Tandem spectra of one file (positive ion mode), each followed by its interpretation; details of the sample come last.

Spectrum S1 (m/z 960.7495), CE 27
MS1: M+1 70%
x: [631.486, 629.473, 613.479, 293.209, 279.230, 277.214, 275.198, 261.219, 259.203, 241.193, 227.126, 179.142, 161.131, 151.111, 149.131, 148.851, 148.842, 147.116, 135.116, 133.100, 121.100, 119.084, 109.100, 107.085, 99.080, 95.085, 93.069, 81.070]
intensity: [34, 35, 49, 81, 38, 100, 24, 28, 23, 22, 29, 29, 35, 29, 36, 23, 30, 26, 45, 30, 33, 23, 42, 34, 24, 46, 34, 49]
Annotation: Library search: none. Formula: undetermined. By mass alone: 161.131 C12H17+, 151.111 C10H15O+, 149.131 C11H17+, 147.116 C11H15+, 135.116 C10H15+, 133.100 C10H13+, 121.100 C9H13+, 119.084 C9H11+, 109.100 C8H13+, 107.085 C8H11+, 99.080 C6H11O+, 95.085 C7H11+, 93.069 C7H9+, 81.070 C6H9+. Elutes at 10.2 min.

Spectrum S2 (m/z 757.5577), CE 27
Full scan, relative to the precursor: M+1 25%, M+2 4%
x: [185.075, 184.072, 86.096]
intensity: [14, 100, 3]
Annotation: Likely the lipid PC 34:3 (C42H78NO8P, [M+H]+). What was isolated is the M+1 isotope of that ion. Elutes at 10.3 min.

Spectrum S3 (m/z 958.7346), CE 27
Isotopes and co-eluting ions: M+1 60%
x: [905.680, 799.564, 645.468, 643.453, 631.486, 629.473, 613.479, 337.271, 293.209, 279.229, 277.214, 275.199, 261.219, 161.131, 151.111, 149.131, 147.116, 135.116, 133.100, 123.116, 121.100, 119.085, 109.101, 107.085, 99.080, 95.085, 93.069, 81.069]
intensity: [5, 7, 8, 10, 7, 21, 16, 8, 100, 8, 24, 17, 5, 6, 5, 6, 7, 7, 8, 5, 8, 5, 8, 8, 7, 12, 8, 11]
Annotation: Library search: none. Formula: undetermined. By mass alone: 161.131 C12H17+, 151.111 C10H15O+, 149.131 C11H17+, 147.116 C11H15+, 135.116 C10H15+, 133.100 C10H13+, 123.116 C9H15+, 121.100 C9H13+, 109.101 C8H13+, 107.085 C8H11+, 99.080 C6H11O+, 95.085 C7H11+, 93.069 C7H9+, 81.069 C6H9+. Elutes at 10.3 min.

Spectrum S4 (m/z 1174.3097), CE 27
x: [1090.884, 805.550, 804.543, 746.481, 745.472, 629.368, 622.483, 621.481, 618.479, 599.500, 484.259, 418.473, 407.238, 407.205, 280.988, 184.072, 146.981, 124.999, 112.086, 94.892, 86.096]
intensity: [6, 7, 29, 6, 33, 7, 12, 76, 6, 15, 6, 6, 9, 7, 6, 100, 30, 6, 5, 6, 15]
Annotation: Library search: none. Formula: undetermined. By mass alone: 112.086 C5H10N3+, 86.096 C5H12N+. Elutes at 10.6 min.

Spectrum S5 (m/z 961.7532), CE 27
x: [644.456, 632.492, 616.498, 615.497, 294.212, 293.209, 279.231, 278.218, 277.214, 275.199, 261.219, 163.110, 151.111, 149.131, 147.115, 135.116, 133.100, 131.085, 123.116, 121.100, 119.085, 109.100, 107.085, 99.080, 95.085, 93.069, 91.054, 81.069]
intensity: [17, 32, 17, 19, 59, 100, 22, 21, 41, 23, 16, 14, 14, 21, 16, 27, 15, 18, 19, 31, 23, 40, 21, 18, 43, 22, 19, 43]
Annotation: Tentative composition C57H102NO10+. Elutes at 10.7 min.

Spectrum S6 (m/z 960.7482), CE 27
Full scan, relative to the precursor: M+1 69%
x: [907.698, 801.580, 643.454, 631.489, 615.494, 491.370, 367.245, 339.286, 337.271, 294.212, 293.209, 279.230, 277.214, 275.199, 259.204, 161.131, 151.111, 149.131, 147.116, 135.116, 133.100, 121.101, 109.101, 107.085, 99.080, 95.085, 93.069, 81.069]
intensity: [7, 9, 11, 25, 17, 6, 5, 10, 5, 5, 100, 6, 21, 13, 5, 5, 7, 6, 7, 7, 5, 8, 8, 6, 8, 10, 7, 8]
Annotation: Tentative composition C57H102NO10+. Elutes at 10.8 min.
Fragment ions: 81.069 C6H9+; 93.069 C7H9+; 95.085 C7H11+; 99.080 C6H11O+; 107.085 C8H11+; 109.101 C8H13+; 121.101 C9H13+; 133.100 C10H13+; 135.116 C10H15+; 147.116 C11H15+; 149.131 C11H17+; 151.111 C10H15O+; 161.131 C12H17+; 259.204 C18H27O+; 275.199 C18H27O2+; 277.214 C18H29O2+; 279.230 C18H31O2+; 293.209 C18H29O3+; 337.271 C21H37O3+; 339.286 C21H39O3+; 367.245 C21H35O5+; 491.370 C30H51O5+; 615.494 C39H67O5+; 631.489 C39H67O6+; 643.454 C39H63O7+; 801.580 C48H81O9+ (loss of C9H21NO); 907.698 C57H95O8+ (loss of 2 H2O + NH3)

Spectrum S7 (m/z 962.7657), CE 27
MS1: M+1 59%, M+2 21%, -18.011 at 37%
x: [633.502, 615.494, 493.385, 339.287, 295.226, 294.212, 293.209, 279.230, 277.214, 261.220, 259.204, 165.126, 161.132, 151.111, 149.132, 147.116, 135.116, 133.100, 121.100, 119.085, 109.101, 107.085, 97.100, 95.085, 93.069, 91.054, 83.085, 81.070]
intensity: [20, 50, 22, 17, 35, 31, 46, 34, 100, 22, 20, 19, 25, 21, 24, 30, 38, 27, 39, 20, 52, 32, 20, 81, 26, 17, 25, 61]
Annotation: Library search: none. Formula: undetermined. By mass alone: 161.132 C12H17+, 151.111 C10H15O+, 149.132 C11H17+, 147.116 C11H15+, 135.116 C10H15+, 133.100 C10H13+, 121.100 C9H13+, 119.085 C9H11+, 109.101 C8H13+, 107.085 C8H11+, 97.100 C7H13+, 95.085 C7H11+, 93.069 C7H9+, 91.054 C7H7+, 83.085 C6H11+, 81.070 C6H9+. Elutes at 10.9 min.

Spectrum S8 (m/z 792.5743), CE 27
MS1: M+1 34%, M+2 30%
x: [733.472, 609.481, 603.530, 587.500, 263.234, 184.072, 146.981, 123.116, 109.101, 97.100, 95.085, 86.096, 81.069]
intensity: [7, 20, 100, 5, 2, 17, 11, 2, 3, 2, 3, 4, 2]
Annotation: Tentative composition C42H83NO10P+. The call may need more than this one scan. Elutes at 10.9 min.
Fragment ions: 184.072 C5H15NO4P+; 603.530 C39H71O4+ (loss of C3H12NO6P); 609.481 C33H70O7P+ (loss of C9H13NO3)

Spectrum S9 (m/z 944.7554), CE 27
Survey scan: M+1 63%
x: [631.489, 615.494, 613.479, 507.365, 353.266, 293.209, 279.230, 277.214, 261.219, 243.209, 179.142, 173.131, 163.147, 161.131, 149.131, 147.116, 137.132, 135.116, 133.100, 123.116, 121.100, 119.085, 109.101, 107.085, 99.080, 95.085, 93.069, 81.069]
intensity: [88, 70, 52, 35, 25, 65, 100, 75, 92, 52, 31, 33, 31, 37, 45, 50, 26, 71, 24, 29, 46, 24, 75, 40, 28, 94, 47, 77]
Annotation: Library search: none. Formula: undetermined. By mass alone: 173.131 C13H17+, 163.147 C12H19+, 161.131 C12H17+, 149.131 C11H17+, 147.116 C11H15+, 137.132 C10H17+, 135.116 C10H15+, 133.100 C10H13+, 123.116 C9H15+, 121.100 C9H13+, 119.085 C9H11+, 109.101 C8H13+, 107.085 C8H11+, 99.080 C6H11O+, 95.085 C7H11+, 93.069 C7H9+, 81.069 C6H9+. Elutes at 11.5 min.

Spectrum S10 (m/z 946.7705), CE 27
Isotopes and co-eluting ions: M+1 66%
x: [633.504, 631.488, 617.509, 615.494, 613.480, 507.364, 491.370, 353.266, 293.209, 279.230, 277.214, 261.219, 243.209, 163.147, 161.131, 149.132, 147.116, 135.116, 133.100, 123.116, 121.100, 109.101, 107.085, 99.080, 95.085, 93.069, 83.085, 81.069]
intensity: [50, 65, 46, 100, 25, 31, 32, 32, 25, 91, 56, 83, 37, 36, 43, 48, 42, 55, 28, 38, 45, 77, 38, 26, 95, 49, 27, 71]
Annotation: Tentative composition C57H104NO9+. Elutes at 11.8 min.
Fragment ions: 81.069 C6H9+; 83.085 C6H11+; 93.069 C7H9+; 95.085 C7H11+; 99.080 C6H11O+; 107.085 C8H11+; 109.101 C8H13+; 121.100 C9H13+; 123.116 C9H15+; 133.100 C10H13+; 135.116 C10H15+; 147.116 C11H15+; 149.132 C11H17+; 161.131 C12H17+; 163.147 C12H19+; 243.209 C18H27+; 261.219 C18H29O+; 277.214 C18H29O2+; 279.230 C18H31O2+; 293.209 C18H29O3+; 353.266 C21H37O4+; 491.370 C30H51O5+; 507.364 C30H51O6+; 613.480 C39H65O5+; 615.494 C39H67O5+; 617.509 C39H69O5+; 631.488 C39H67O6+; 633.504 C39H69O6+

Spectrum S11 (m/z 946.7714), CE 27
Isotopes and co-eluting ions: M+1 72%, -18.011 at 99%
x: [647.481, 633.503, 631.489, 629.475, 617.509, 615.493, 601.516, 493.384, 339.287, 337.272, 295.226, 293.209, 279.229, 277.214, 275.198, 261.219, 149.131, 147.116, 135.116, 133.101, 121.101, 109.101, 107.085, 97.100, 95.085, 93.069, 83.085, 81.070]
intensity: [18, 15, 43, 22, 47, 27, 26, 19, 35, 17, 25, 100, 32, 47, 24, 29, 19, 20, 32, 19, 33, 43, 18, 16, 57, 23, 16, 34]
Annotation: Tentative composition C57H104NO9+. Elutes at 12.2 min.
Fragment ions: 81.070 C6H9+; 83.085 C6H11+; 93.069 C7H9+; 95.085 C7H11+; 97.100 C7H13+; 107.085 C8H11+; 109.101 C8H13+; 121.101 C9H13+; 133.101 C10H13+; 135.116 C10H15+; 147.116 C11H15+; 149.131 C11H17+; 261.219 C18H29O+; 275.198 C18H27O2+; 277.214 C18H29O2+; 279.229 C18H31O2+; 293.209 C18H29O3+; 295.226 C18H31O3+; 337.272 C21H37O3+; 339.287 C21H39O3+; 493.384 C30H53O5+; 601.516 C39H69O4+; 615.493 C39H67O5+; 617.509 C39H69O5+; 629.475 C39H65O6+; 631.489 C39H67O6+; 633.503 C39H69O6+

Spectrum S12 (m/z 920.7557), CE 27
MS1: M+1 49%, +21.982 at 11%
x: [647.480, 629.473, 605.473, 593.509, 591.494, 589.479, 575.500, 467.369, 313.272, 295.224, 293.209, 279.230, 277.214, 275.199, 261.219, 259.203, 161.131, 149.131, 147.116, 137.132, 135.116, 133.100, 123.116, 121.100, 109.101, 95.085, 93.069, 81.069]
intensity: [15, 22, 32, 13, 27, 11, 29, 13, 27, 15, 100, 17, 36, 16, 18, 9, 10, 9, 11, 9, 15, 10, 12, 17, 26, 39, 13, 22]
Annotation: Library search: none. Formula: undetermined. By mass alone: 161.131 C12H17+, 149.131 C11H17+, 147.116 C11H15+, 137.132 C10H17+, 135.116 C10H15+, 133.100 C10H13+, 123.116 C9H15+, 121.100 C9H13+, 109.101 C8H13+, 95.085 C7H11+, 93.069 C7H9+, 81.069 C6H9+. Elutes at 12.2 min.

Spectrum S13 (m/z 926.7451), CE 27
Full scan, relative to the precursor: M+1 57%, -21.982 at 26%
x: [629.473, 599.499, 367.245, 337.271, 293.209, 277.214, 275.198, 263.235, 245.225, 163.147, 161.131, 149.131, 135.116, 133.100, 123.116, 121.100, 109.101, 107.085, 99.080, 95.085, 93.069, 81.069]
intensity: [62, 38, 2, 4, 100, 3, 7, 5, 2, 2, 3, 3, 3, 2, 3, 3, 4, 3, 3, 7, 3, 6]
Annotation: Tentative composition C57H100NO8+. Elutes at 12.6 min.
Fragment ions: 81.069 C6H9+; 95.085 C7H11+; 109.101 C8H13+; 263.235 C18H31O+; 275.198 C18H27O2+; 293.209 C18H29O3+; 599.499 C39H67O4+; 629.473 C39H65O6+

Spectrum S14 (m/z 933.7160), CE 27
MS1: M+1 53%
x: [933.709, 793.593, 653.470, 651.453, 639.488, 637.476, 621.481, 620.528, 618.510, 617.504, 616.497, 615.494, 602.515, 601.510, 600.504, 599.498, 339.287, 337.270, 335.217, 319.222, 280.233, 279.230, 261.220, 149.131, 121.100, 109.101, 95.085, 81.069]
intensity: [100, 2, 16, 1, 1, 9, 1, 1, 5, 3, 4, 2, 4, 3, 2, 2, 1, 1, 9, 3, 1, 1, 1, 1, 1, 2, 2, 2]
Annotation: Tentative composition C57H98NaO8+. Elutes at 12.7 min.
Fragment ions: 81.069 C6H9+; 95.085 C7H11+; 109.101 C8H13+; 121.100 C9H13+; 149.131 C11H17+; 261.220 C18H29O+; 279.230 C18H31O2+; 319.222 C18H32NaO3+; 335.217 C18H32NaO4+; 337.270 C19H38NaO3+; 339.287 C21H39O3+; 621.481 C39H66NaO4+; 651.453 C39H64NaO6+; 653.470 C39H66NaO6+; 933.709 precursor

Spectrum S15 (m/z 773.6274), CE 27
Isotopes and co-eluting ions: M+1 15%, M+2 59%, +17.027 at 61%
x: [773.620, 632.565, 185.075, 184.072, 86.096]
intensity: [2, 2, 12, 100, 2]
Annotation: Likely the lipid PC O-36:2 (C44H86NO7P, [M+H]+). What was isolated is the M+1 isotope of that ion. Elutes at 12.7 min.

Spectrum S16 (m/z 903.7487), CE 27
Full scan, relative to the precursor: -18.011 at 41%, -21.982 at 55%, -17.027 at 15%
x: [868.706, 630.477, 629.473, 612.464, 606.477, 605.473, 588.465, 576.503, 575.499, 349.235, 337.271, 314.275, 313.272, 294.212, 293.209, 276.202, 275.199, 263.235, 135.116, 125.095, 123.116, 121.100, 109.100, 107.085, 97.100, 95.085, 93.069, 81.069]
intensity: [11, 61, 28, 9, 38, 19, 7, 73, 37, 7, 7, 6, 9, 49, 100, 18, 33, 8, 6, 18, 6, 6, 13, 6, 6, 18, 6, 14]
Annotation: Tentative composition C55H100NO8+. Elutes at 13.1 min.

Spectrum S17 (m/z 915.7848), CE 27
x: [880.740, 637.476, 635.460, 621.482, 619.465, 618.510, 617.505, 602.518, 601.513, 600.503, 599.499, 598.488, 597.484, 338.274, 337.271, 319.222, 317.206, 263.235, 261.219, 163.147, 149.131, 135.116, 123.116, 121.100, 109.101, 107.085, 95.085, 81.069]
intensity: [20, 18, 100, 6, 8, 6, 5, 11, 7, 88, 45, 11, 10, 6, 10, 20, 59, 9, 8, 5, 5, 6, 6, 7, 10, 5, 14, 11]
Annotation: Tentative composition C57H104NO7+. What was isolated is the M+1 isotope of that ion. The spectrum may be mixed. Elutes at 13.2 min.

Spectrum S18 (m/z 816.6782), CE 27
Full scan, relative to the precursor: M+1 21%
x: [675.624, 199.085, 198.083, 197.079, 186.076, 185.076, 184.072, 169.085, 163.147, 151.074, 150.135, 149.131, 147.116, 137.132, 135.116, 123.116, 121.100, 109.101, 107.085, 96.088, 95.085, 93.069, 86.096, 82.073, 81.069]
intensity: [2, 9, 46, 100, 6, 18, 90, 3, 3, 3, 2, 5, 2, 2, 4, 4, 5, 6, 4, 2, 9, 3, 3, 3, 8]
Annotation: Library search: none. Formula: undetermined. By mass alone: 149.131 C11H17+, 121.100 C9H13+, 109.101 C8H13+, 95.085 C7H11+, 81.069 C6H9+. Elutes at 13.4 min.

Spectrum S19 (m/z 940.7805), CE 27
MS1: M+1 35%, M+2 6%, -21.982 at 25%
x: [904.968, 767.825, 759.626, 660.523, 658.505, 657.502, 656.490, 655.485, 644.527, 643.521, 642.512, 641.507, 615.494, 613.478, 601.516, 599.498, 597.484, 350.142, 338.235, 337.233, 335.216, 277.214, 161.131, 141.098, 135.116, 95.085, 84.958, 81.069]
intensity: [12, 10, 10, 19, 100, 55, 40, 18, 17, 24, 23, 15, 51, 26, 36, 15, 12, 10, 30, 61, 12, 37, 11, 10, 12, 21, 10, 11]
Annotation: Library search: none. Formula: undetermined. By mass alone: 161.131 C12H17+, 135.116 C10H15+, 95.085 C7H11+, 81.069 C6H9+. Elutes at 13.5 min.

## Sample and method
Organism: Helicoverpa armigera
Instrument: Thermo Fusion Tribrid Orbitrap
Medium: artificial diet
Method: positive mode
Time: early response (0.5-6 h)
Treatment: artificial diet (control)
Material: whole larvae
Sample metadata: sample source: Early
Data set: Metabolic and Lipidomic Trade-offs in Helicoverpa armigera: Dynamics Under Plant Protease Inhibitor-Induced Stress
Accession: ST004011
